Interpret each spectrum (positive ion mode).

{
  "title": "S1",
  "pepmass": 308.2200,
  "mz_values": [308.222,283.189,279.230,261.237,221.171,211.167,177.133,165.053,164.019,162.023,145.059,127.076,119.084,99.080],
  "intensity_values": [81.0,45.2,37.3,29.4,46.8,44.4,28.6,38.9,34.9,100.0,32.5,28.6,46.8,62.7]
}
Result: Tentative composition C18H30NO3+. This scan alone may not settle the call. Much of the strong signal is not assigned to this ion. tR 3.8 min.

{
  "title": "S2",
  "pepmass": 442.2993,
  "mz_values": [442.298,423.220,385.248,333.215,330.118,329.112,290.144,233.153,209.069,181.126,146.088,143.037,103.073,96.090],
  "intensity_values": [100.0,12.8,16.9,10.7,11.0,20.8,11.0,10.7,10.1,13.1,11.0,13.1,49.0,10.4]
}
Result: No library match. No formula scored well. tR 3.9 min.

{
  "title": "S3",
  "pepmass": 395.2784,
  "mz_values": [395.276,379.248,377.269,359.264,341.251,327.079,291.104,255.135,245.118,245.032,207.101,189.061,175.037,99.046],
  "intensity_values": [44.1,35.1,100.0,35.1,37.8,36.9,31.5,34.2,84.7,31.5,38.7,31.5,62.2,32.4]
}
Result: Tentative composition C23H39O5+. Much of the strong signal is not assigned to this ion. tR 4.2 min.

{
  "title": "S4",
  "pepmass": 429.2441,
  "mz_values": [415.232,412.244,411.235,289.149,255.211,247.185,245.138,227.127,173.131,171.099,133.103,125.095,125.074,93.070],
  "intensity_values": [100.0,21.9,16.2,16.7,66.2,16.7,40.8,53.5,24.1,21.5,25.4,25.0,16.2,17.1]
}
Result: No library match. No formula scored well. Neutral losses: H2O to 411.235. tR 4.3 min.

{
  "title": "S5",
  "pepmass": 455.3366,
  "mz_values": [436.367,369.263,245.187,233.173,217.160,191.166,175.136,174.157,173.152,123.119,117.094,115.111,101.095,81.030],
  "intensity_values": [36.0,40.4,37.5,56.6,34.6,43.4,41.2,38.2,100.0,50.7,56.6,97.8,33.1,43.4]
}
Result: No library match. No formula scored well. Fragments with one fitting formula: 123.119 C9H15+. tR 7.9 min.

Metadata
Organism or sample type: Homo sapiens
Mass spectrometer: maXis
Study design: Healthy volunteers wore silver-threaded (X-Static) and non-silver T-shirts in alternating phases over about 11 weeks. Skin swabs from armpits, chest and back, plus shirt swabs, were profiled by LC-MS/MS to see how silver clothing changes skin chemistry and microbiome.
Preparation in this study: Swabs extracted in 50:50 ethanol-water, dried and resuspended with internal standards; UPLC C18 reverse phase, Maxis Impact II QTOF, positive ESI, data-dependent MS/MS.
Sample metadata: method: reverse phase C18, positive ESI, Maxis Impact II; clinical group: healthy; material: skin swab, armpit; time: Week 12
Data set: Lululemon clothes study
